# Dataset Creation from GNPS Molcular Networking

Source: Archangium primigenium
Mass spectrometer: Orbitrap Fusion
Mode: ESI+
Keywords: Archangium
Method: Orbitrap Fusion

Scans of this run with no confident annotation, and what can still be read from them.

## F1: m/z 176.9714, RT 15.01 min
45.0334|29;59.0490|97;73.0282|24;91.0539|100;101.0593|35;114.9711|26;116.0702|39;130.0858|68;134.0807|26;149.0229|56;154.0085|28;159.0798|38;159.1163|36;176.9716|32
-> No formula scored well. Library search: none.

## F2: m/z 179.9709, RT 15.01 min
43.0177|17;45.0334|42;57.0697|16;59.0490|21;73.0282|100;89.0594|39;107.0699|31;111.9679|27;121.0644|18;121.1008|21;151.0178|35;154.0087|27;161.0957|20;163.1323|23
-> Low-mass fragments fit 43.0177 C2H3O+. No formula scored well. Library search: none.

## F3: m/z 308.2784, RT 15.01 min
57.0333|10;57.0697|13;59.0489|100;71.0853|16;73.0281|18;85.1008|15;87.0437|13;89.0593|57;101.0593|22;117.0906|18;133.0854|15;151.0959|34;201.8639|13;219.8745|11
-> [M+NH4]+ of C16H34O4; a weak lead is 2-[2-(2-decoxyethoxy)ethoxy]ethanol, CCCCCCCCCCOCCOCCOCCO or something close to it. Likely class: Organooxygen compounds. (p = 0.51).
Structure candidates for C16H34O4 [M+NH4]+, most likely first: 0.14 2-[2-(2-decoxyethoxy)ethoxy]ethanol, CCCCCCCCCCOCCOCCOCCO; 0.86 other
Fragment ions: 57.0333 C3H5O+; 57.0697 C4H9+; 59.0489 C3H7O+; 71.0853 C5H11+; 73.0281 C3H5O2+; 85.1008 C6H13+; 87.0437 C4H7O2+; 101.0593 C5H9O2+; 117.0906 C6H13O2+; 151.0959 C6H15O4+

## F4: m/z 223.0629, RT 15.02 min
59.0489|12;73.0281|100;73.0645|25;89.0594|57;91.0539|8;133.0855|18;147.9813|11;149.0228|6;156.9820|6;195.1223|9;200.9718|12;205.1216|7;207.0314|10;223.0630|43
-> Low-mass fragments fit 133.0855 C6H13O3+, 91.0539 C7H7+, 89.0594 C4H9O2+, 73.0645 C4H9O+, 73.0281 C3H5O2+, 59.0489 C3H7O+. No formula scored well. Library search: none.

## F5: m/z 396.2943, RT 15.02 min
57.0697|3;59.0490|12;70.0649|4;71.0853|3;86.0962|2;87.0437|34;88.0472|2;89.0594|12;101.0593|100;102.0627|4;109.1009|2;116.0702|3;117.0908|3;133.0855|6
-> Ion C19H42NO7+, likely [M+NH4]+ of C19H38O7; structure open. (p = 0.85).
Fragment ions: 59.0490 C3H7O+; 87.0437 C4H7O2+; 89.0594 C4H9O2+; 101.0593 C5H9O2+; 133.0855 C6H13O3+

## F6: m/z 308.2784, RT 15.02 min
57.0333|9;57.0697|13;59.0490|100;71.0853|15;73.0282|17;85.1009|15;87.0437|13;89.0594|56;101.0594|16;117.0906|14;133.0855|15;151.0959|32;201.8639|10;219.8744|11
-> [M+NH4]+ of C16H34O4; a weak lead is 2-[2-(2-decoxyethoxy)ethoxy]ethanol, CCCCCCCCCCOCCOCCOCCO or something close to it. (p = 0.51).
Structure candidates for C16H34O4 [M+NH4]+, most likely first: 0.14 2-[2-(2-decoxyethoxy)ethoxy]ethanol, CCCCCCCCCCOCCOCCOCCO; 0.86 other
Fragment ions: 57.0333 C3H5O+; 57.0697 C4H9+; 59.0490 C3H7O+; 71.0853 C5H11+; 73.0282 C3H5O2+; 85.1009 C6H13+; 87.0437 C4H7O2+; 101.0594 C5H9O2+; 117.0906 C6H13O2+; 151.0959 C6H15O4+

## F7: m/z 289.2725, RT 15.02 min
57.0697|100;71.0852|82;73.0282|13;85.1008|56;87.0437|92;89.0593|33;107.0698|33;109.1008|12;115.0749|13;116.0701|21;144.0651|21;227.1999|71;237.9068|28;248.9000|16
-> Low-mass fragments fit 107.0698 C4H11O3+, 89.0593 C4H9O2+, 87.0437 C4H7O2+, 85.1008 C6H13+, 73.0282 C3H5O2+, 71.0852 C5H11+, 57.0697 C4H9+. No formula scored well. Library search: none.

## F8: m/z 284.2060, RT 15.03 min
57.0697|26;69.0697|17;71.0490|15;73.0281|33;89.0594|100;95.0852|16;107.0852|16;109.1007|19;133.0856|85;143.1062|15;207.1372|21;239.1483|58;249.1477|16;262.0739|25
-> Ion formula probably C12H30NO6+. This spectrum alone may not be enough to confirm it. (p = 0.52).
Structure candidates for C12H26O6 [M+NH4]+, most likely first: 0.24 3,6,9,12,15-Pentaoxaheptadecan-1-ol, CCOCCOCCOCCOCCOCCO; 0.76 other
Fragment ions: 57.0697 C4H9+; 69.0697 C5H9+; 71.0490 C4H7O+; 73.0281 C3H5O2+; 89.0594 C4H9O2+; 95.0852 C7H11+; 107.0852 C8H11+; 109.1007 C8H13+; 133.0856 C6H13O3+; 143.1062 C8H15O2+; 239.1483 C10H23O6+
